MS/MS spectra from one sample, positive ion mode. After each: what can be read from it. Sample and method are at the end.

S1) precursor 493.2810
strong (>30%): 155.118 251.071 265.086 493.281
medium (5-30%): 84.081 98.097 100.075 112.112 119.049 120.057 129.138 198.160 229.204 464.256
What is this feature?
[M+H]+ of C28H36N4O4; a weak lead is O=C1C2c3cc(ccc3OC2c2ccc(O)cc2)C2CC(O)=NCCCN1CCCCNCCCN2 or something close to it. Elutes at 2.6 min.
Candidates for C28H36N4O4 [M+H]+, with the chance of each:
O=C1C2c3cc(ccc3OC2c2ccc(O)cc2)C2CC(O)=NCCCN1CCCCNCCCN2, p=37%
O=C1CC2NCCCNCCCCN(CCCN1)C(=O)C=Cc1ccc(O)c(c1)Oc1ccc2cc1, p=6%
O=C1CC2NCCCCNCCCN(CCCN1)C(=O)C1c3cc2ccc3OC1c1ccc(O)cc1, p=4%
O=C1CC2NCCCNCCCCN(CCCN1)C(=O)C1c3c(cccc32)OC1c1ccc(O)cc1, p=4%
none of these, p=49%
Peaks:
84.081 C5H10N+
98.097 C6H12N+
100.075 C5H10NO+
112.112 C7H14N+
119.049 C8H7O+
120.057 C8H8O+•
129.138 C7H17N2+
155.118 C8H15N2O+
198.160 C10H20N3O+
251.071 C16H11O3+
265.086 C17H13O3+
464.256 C27H34N3O4+
493.281 C28H37N4O4+ precursor

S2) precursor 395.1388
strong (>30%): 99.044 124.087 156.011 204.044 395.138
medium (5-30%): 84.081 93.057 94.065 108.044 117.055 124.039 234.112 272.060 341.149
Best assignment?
Ion C17H23N4O5S+, likely [M+H]+ of C17H22N4O5S; structure open. This scan alone may not settle the call. Elutes at 2.5 min.
Peaks:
84.081 C5H10N+
93.057 C6H7N+•
94.065 C6H8N+
99.044 C5H7O2+
108.044 C6H6NO+
117.055 C5H9O3+
124.039 C6H6NO2+
124.087 C6H10N3+
156.011 C6H6NO2S+
234.112 C13H16NO3+
272.060 C11H14NO5S+
395.138 C17H23N4O5S+ precursor

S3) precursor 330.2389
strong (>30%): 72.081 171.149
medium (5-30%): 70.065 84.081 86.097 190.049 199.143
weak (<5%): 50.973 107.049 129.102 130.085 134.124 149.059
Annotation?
Ion C16H32N3O4+, likely [M+H]+ of C16H31N3O4; structure open. Elutes at 2.6 min.
Candidates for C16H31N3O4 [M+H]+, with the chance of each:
Val-Val-Leu, CC(C)CC(NC(=O)C(NC(=O)C(N)C(C)C)C(C)C)C(=O)O, p=29%
Val-Val-Ile, CCC(C)C(NC(=O)C(NC(=O)C(N)C(C)C)C(C)C)C(=O)O, p=18%
none of these, p=53%
Peaks:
70.065 C4H8N+
72.081 C4H10N+
84.081 C5H10N+
86.097 C5H12N+
107.049 C7H7O+
149.059 C9H9O2+
171.149 C9H19N2O+
199.143 C10H19N2O2+

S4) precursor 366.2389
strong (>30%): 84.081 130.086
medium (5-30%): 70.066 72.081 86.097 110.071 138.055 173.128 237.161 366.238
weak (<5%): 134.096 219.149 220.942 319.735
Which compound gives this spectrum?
Ranked ion formulas (unconfirmed): C19H32N3O4+ (91% of fragment height). The first would be C19H31N3O4 as [M+H]+. Assuming C19H32N3O4+: assigned ions: 237.161 C13H21N2O2+, 219.149 C13H19N2O+, 173.128 C8H17N2O2+, 138.055 C7H8NO2+, 134.096 C9H12N+, 130.086 C6H12NO2+, 110.071 C5H8N3+, 86.097 C5H12N+, 84.081 C5H10N+, 72.081 C4H10N+, 70.066 C4H8N+. Elutes at 2.5 min.

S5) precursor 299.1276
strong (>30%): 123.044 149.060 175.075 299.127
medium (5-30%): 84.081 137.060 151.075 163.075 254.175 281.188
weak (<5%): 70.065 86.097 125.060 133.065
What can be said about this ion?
Fragments with one fitting formula: 123.044 C7H7O2+, 84.081 C5H10N+. Possible markers: 84.081 (lysine or pipecolate immonium). Elutes at 2.5 min.

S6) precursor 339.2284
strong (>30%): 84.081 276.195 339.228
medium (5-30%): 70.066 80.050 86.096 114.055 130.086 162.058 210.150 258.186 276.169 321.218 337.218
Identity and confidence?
Best ion formula, uncertain: C18H31N2O4+. Elutes at 2.5 min.
Candidates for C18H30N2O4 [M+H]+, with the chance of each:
NC(CCCCn1cccc1CCCCCCCC(=O)O)C(=O)O (in silico), p=16%
none of these, p=84%
Peaks:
70.066 C4H8N+
80.050 C5H6N+
84.081 C5H10N+
86.096 C5H12N+
114.055 C5H8NO2+
130.086 C6H12NO2+
258.186 C17H24NO+
276.195 C17H26NO2+
321.218 C18H29N2O3+
339.228 C18H31N2O4+ precursor

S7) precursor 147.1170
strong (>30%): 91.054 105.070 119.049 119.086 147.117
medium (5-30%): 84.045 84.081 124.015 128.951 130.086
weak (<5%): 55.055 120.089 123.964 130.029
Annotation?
Losses from the precursor: C2H4 to 119.086, C3H6 to 105.070, C4H8 to 91.054. Fragments with one fitting formula: 119.086 C9H11+, 105.070 C8H9+, 91.054 C7H7+, 55.055 C4H7+. Possible markers: 91.054 (benzyl or tropylium). Elutes at 2.6 min.

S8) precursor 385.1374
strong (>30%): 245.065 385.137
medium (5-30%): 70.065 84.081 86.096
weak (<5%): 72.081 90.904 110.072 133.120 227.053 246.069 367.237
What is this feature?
Best ion formula, uncertain: C18H22N2NaO6+. Another ion of the same compound would help confirm this. Elutes at 2.5 min.
Peaks:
70.065 C4H8N+
72.081 C4H10N+
84.081 C5H10N+
86.096 C5H12N+
227.053 C8H12NaO6+
245.065 C11H12NNaO4+•
385.137 C18H22N2NaO6+ precursor

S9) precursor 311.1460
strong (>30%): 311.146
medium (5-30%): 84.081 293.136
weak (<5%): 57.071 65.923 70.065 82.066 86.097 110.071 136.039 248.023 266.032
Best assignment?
[2M+H]+ of C6H9N3O2; best candidate, uncertain: histidine, NC(Cc1c[nH]cn1)C(=O)O. Another ion of the same compound would help confirm this. Elutes at 2.5 min.
Peaks:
70.065 C4H8N+
82.066 C5H8N+
84.081 C5H10N+
86.097 C5H12N+
110.071 C5H8N3+
136.039 C7H6NO2+
293.136 C12H17N6O3+
311.146 C12H19N6O4+ precursor

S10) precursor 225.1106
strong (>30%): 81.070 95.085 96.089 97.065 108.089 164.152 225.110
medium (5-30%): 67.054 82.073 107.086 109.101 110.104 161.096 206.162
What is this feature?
Fragments with one fitting formula: 109.101 C8H13+, 107.086 C8H11+, 97.065 C6H9O+, 95.085 C7H11+, 81.070 C6H9+, 67.054 C5H7+. Elutes at 2.6 min.

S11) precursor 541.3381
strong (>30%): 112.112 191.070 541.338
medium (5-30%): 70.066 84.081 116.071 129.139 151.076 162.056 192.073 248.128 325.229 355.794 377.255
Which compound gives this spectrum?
Ion C30H45N4O5+, likely [M+H]+ of C30H44N4O5; structure open. Elutes at 2.6 min.
Peaks:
70.066 C4H8N+
84.081 C5H10N+
112.112 C7H14N+
116.071 C5H10NO2+
129.139 C7H17N2+
151.076 C9H11O2+
162.056 C9H8NO2+
191.070 C11H11O3+
248.128 C14H18NO3+
325.229 C21H29N2O+
377.255 C20H33N4O3+
541.338 C30H45N4O5+ precursor

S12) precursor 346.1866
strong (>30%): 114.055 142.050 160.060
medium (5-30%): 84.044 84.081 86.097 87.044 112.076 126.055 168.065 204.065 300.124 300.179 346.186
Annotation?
Fragments with one fitting formula: 168.065 C8H10NO3+, 142.050 C6H8NO3+, 126.055 C6H8NO2+, 114.055 C5H8NO2+, 112.076 C6H10NO+, 87.044 C4H7O2+, 86.097 C5H12N+, 84.081 C5H10N+, 84.044 C4H6NO+. Elutes at 2.6 min.

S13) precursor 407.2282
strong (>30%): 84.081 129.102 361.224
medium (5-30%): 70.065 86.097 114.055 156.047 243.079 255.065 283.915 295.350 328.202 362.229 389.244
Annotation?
Best ion formula, uncertain: C20H31N4O5+. This spectrum alone may not be enough to confirm it. Elutes at 2.5 min.
Candidates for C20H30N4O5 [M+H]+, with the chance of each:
Ile-Gln-Phe, CCC(C)C(N)C(=O)NC(CCC(N)=O)C(=O)NC(Cc1ccccc1)C(=O)O, p=19%
Leu-Gln-Phe, CC(C)CC(N)C(=O)NC(CCC(N)=O)C(=O)NC(Cc1ccccc1)C(=O)O, p=6%
none of these, p=75%
Peaks:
70.065 C4H8N+
84.081 C5H10N+
86.097 C5H12N+
114.055 C5H8NO2+
129.102 C6H13N2O+
328.202 C19H26N3O2+
361.224 C19H29N4O3+

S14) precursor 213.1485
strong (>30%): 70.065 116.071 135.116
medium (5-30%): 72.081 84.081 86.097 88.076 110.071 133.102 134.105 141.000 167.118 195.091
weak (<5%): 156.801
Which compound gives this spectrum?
Fragments with one fitting formula: 167.118 C9H15N2O+, 135.116 C10H15+. Elutes at 2.7 min.

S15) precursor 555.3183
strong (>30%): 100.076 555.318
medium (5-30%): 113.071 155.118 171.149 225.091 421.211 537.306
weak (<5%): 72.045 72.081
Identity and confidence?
Best ion formula, uncertain: C30H43N4O6+. This scan alone may not settle the call. Elutes at 2.5 min.
Peaks:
100.076 C5H10NO+
113.071 C5H9N2O+
155.118 C8H15N2O+
171.149 C9H19N2O+
225.091 C15H13O2+
421.211 C25H29N2O4+
537.306 C30H41N4O5+
555.318 C30H43N4O6+ precursor

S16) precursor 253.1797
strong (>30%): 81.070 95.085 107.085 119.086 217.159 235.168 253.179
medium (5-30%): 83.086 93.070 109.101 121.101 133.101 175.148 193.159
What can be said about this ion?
Losses from the precursor: 2 H2O to 217.159, C2H4O2 to 193.159. Fragments with one fitting formula: 133.101 C10H13+, 121.101 C9H13+, 119.086 C9H11+, 109.101 C8H13+, 107.085 C8H11+, 95.085 C7H11+, 93.070 C7H9+, 83.086 C6H11+, 81.070 C6H9+. Elutes at 2.6 min.

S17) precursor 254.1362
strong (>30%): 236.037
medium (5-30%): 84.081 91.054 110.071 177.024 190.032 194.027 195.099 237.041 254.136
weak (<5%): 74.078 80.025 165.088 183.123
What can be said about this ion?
Ion formula C11H21NNaO4+; adduct and structure open. Another ion of the same compound would help confirm this. Much of the strong signal is not assigned to this ion. Elutes at 2.6 min.

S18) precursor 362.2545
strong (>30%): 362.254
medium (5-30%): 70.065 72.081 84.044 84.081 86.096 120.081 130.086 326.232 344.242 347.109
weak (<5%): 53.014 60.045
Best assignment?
Best ion formula, uncertain: C18H36NO6+. This spectrum alone may not be enough to confirm it. Elutes at 2.5 min.
Peaks:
326.232 C18H32NO4+
344.242 C18H34NO5+
362.254 C18H36NO6+ precursor

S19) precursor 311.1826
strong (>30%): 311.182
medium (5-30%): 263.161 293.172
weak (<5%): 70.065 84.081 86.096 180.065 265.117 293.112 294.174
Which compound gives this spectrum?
Best ion formula, uncertain: C15H28NaO5+. Elutes at 2.6 min.
Peaks:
263.161 C14H24NaO3+
293.172 C15H26NaO4+
311.182 C15H28NaO5+ precursor

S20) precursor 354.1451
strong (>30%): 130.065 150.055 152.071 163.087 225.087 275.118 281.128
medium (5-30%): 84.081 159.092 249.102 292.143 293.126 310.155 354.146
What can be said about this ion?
Ion C19H20N3O4+, likely [M+H]+ of C19H19N3O4; structure open. Elutes at 2.5 min.
Candidates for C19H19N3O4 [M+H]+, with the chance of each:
Cc1ncc(CO)c(C2NC(C(=O)O)Cc3c2[nH]c2ccccc32)c1O, p=46%
Cc1ncc(CO)c(C=NC(Cc2c[nH]c3ccccc23)C(=O)O)c1O, p=9%
O=C(O)C1=CC(=CC=NC(Cc2c[nH]c3ccccc23)C(=O)O)CCN1, p=3%
none of these, p=42%
Peaks:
84.081 C5H10N+
130.065 C9H8N+
150.055 C8H8NO2+
152.071 C8H10NO2+
159.092 C10H11N2+
163.087 C9H11N2O+
225.087 C10H13N2O4+
249.102 C16H13N2O+
275.118 C18H15N2O+
281.128 C17H17N2O2+
310.155 C18H20N3O2+
354.146 C19H20N3O4+ precursor

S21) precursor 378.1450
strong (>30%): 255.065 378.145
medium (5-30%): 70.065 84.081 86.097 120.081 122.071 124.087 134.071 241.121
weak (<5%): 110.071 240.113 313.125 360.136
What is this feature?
Losses from the precursor: H2O to 360.136. Ranked ion formulas (unconfirmed): C21H20N3O4+ (88% of fragment height). The first would be C21H19N3O4 as [M+H]+. Assuming C21H20N3O4+: fragments: 360.136 C21H18N3O3+, 255.065 C15H11O4+, 240.113 C14H14N3O+, 134.071 C7H8N3+, 124.087 C6H10N3+, 122.071 C6H8N3+, 120.081 C8H10N+, 110.071 C5H8N3+, 86.097 C5H12N+, 84.081 C5H10N+, 70.065 C4H8N+. Elutes at 2.6 min.

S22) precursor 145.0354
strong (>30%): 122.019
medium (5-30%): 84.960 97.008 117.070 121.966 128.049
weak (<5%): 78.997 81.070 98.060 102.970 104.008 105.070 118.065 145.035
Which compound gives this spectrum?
No annotation. Elutes at 2.6 min.

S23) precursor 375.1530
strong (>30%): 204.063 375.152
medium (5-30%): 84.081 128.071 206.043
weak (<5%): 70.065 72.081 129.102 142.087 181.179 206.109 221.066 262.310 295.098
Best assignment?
Fragments with one fitting formula: 142.087 C7H12NO2+, 128.071 C6H10NO2+, 84.081 C5H10N+, 72.081 C4H10N+, 70.065 C4H8N+. Possible markers: 84.081 (lysine or pipecolate immonium). Elutes at 2.4 min.

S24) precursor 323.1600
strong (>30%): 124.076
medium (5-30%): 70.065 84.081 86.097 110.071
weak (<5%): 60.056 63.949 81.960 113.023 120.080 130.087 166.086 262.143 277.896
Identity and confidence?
Best ion formula, uncertain: C16H23N2O5+. Another ion of the same compound would help confirm this. Elutes at 2.5 min.
Peaks:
70.065 C4H8N+
84.081 C5H10N+
86.097 C5H12N+
124.076 C7H10NO+

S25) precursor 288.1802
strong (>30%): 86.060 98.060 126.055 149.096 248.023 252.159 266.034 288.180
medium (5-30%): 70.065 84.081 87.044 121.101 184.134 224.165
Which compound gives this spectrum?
Ion C14H26NO5+, likely [M+H]+ of C14H25NO5; structure open. Elutes at 2.4 min.
Peaks:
70.065 C4H8N+
84.081 C5H10N+
86.060 C4H8NO+
87.044 C4H7O2+
98.060 C5H8NO+
121.101 C9H13+
126.055 C6H8NO2+
149.096 C10H13O+
184.134 C10H18NO2+
224.165 C13H22NO2+
252.159 C14H22NO3+
288.180 C14H26NO5+ precursor

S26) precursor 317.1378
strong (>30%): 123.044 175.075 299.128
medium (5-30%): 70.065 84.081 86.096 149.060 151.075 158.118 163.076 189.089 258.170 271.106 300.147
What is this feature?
Losses from the precursor: H2O to 299.128. Fragments with one fitting formula: 158.118 C8H16NO2+, 123.044 C7H7O2+, 86.096 C5H12N+, 84.081 C5H10N+, 70.065 C4H8N+. Possible markers: 84.081 (lysine or pipecolate immonium), 70.065 (proline immonium). Ranked ion formulas (unconfirmed): C12H22N4O4P+ (86% of fragment height). Elutes at 2.6 min.

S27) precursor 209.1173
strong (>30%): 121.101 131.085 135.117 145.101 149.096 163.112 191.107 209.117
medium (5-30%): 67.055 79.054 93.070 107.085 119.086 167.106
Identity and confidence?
[M+H-H2O]+ of C12H18O4; a weak lead is 12-hydroxyjasmonic acid, O=C(O)CC1CCC(=O)C1CC=CCCO or something close to it. Elutes at 2.7 min.
Candidates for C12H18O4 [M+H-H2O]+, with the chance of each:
12-hydroxyjasmonic acid, O=C(O)CC1CCC(=O)C1CC=CCCO, p=22%
4'-hydroxyjasmonic acid, CC(O)C=CCC1C(=O)CCC1CC(=O)O, p=6%
none of these, p=72%
Peaks:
67.055 C5H7+
79.054 C6H7+
93.070 C7H9+
107.085 C8H11+
119.086 C9H11+
121.101 C9H13+
131.085 C10H11+
135.117 C10H15+
145.101 C11H13+
149.096 C10H13O+
163.112 C11H15O+
167.106 C10H15O2+
191.107 C12H15O2+
209.117 C12H17O3+ precursor

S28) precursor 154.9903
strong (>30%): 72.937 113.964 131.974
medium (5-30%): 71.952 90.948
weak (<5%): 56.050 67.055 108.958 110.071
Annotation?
Reads as inorganic or metal-containing ion. Elutes at 2.6 min.

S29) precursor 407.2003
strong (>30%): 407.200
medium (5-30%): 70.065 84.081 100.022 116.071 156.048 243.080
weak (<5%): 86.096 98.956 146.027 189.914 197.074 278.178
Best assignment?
Fragments with one fitting formula: 116.071 C5H10NO2+, 86.096 C5H12N+, 84.081 C5H10N+, 70.065 C4H8N+. Possible markers: 86.096 (leucine or isoleucine immonium), 84.081 (lysine or pipecolate immonium), 70.065 (proline immonium). Ranked ion formulas (unconfirmed): C21H31N2O4S+ (88% of fragment height). Elutes at 2.6 min.

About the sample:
Organism: Mus musculus
Mass spectrometer: Q Exactive
Material: stool
Strain: C57BL/6N
Extract: methanol-water (1:1)
Method: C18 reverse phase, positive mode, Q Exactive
Latitude and longitude as deposited: 42.06 N, 87.67 W
Treatment: MV
Sleep: ad libitum
Time: pre sleep deprivation
Project: ONR Primary - Stool
